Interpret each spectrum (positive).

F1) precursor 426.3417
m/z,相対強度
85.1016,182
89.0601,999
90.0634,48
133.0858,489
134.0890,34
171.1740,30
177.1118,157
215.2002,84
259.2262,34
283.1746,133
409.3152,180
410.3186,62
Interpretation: [M+NH4]+ of C21H44O7; best candidate, uncertain: CCCCCCCCCOCCOCCOCCOCCOCCOCCO. Likely class: Organooxygen compounds. Observed at 304 s.
Assigned peaks: 85.1016 = C6H13+; 89.0601 = C4H9O2+; 177.1118 = C8H17O4+; 215.2002 = C13H27O2+; 283.1746 = C12H27O7+; 409.3152 = C21H45O7+
Possible structures for C21H44O7 [M+NH4]+ (probability): CCCCCCCCCOCCOCCOCCOCCOCCOCCO (0.66); not listed (0.34)

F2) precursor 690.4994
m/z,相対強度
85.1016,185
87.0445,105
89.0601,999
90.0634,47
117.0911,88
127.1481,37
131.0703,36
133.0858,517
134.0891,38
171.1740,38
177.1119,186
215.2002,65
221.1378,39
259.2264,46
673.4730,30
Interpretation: [M+NH4]+ of C33H68O13; best candidate, uncertain: CCCCCCCCCOCCOCCOCCOCCOCCOCCOCCOCCOCCOCCOCCOCCO. Likely class: Organooxygen compounds. Observed at 305 s.
Assigned peaks: 85.1016 = C6H13+; 87.0445 = C4H7O2+; 89.0601 = C4H9O2+; 117.0911 = C6H13O2+; 177.1119 = C8H17O4+; 215.2002 = C13H27O2+; 259.2264 = C15H31O3+
Possible structures for C33H68O13 [M+NH4]+ (probability): CCCCCCCCCOCCOCCOCCOCCOCCOCCOCCOCCOCCOCCOCCOCCO (0.52); not listed (0.48)

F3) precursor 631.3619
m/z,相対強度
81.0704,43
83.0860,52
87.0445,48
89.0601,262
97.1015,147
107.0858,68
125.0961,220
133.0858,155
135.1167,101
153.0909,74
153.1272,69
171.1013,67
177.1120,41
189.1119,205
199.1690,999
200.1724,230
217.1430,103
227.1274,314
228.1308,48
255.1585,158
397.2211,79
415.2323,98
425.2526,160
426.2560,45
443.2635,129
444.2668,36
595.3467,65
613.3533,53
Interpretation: By mass alone: 135.1167 C10H15+, 107.0858 C8H11+, 97.1015 C7H13+, 89.0601 C4H9O2+, 83.0860 C6H11+. Possible markers: 89.0601 (polyethylene glycol unit). Tentative formulas, best first: C32H56O10P+ (94% of fragment height). Observed at 305 s.

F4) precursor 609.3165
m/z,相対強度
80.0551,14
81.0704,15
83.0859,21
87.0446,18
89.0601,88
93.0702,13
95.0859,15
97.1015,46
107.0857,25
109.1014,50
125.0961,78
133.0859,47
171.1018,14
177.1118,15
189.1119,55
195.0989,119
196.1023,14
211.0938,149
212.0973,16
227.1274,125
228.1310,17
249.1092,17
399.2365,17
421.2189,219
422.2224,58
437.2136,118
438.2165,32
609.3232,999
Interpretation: By mass alone: 109.1014 C8H13+, 107.0857 C8H11+, 97.1015 C7H13+, 95.0859 C7H11+, 93.0702 C7H9+, 89.0601 C4H9O2+, 87.0446 C4H7O2+, 83.0859 C6H11+, 81.0704 C6H9+. Possible markers: 89.0601 (polyethylene glycol unit). Observed at 305 s.

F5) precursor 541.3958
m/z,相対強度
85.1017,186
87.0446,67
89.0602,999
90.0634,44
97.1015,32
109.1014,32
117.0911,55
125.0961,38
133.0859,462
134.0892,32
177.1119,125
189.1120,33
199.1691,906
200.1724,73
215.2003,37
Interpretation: By mass alone: 117.0911 C6H13O2+, 89.0602 C4H9O2+, 87.0446 C4H7O2+, 85.1017 C6H13+. Possible markers: 89.0602 (polyethylene glycol unit). Tentative formulas, best first: C27H57O10+ (87% of fragment height); C28H53N4O6+ (90% of fragment height). Observed at 305 s.

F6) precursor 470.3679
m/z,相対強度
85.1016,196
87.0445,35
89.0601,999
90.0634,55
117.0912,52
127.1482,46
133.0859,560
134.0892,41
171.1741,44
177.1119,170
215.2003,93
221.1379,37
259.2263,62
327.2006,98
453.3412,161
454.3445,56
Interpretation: [M+NH4]+ of C23H48O8; best candidate, uncertain: CCCCCCCCCOCCOCCOCCOCCOCCOCCOCCO. Likely class: Organooxygen compounds. Observed at 304 s.
Assigned peaks: 85.1016 = C6H13+; 89.0601 = C4H9O2+; 117.0912 = C6H13O2+; 127.1482 = C9H19+; 171.1741 = C11H23O+; 177.1119 = C8H17O4+; 215.2003 = C13H27O2+; 327.2006 = C14H31O8+; 453.3412 = C23H49O8+
Possible structures for C23H48O8 [M+NH4]+ (probability): CCCCCCCCCOCCOCCOCCOCCOCCOCCOCCO (0.62); not listed (0.38)

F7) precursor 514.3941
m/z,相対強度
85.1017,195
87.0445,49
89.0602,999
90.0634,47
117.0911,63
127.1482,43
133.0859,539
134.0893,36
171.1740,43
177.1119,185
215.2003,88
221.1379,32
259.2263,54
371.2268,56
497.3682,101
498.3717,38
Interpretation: [M+NH4]+ of C25H52O9; best candidate, uncertain: CCCCCCCCCOCCOCCOCCOCCOCCOCCOCCOCCO. Likely class: Organooxygen compounds. Observed at 304 s.
Assigned peaks: 85.1017 = C6H13+; 87.0445 = C4H7O2+; 89.0602 = C4H9O2+; 117.0911 = C6H13O2+; 127.1482 = C9H19+; 171.1740 = C11H23O+; 177.1119 = C8H17O4+; 215.2003 = C13H27O2+; 259.2263 = C15H31O3+; 371.2268 = C16H35O9+; 497.3682 = C25H53O9+
Possible structures for C25H52O9 [M+NH4]+ (probability): CCCCCCCCCOCCOCCOCCOCCOCCOCCOCCOCCO (0.65); not listed (0.35)

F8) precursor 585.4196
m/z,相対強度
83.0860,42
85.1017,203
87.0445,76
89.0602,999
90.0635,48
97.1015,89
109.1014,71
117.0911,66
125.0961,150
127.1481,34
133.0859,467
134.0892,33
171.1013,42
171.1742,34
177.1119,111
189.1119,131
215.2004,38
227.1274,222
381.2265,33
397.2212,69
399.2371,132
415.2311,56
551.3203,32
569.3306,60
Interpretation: C29H61O11+; most likely C29H60O11 as [M+H]+. No structure assigned. Observed at 303 s.
Assigned peaks: 83.0860 = C6H11+; 85.1017 = C6H13+; 87.0445 = C4H7O2+; 89.0602 = C4H9O2+; 97.1015 = C7H13+; 109.1014 = C8H13+; 117.0911 = C6H13O2+; 125.0961 = C8H13O+; 171.1013 = C9H15O3+; 177.1119 = C8H17O4+; 189.1119 = C9H17O4+; 227.1274 = C12H19O4+
Possible structures for C29H60O11 [M+H]+ (probability): CCCCCCCCCOCCOCCOCCOCCOCCOCCOCCOCCOCCOCCO (0.34); not listed (0.66)

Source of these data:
Listed for the study as a whole: Homo sapiens, environmental samples
Instrument: Orbitrap (Q-Exactive)
Study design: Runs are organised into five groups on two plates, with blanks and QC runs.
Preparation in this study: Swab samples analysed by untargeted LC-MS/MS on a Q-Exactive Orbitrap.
Sample: material: swab
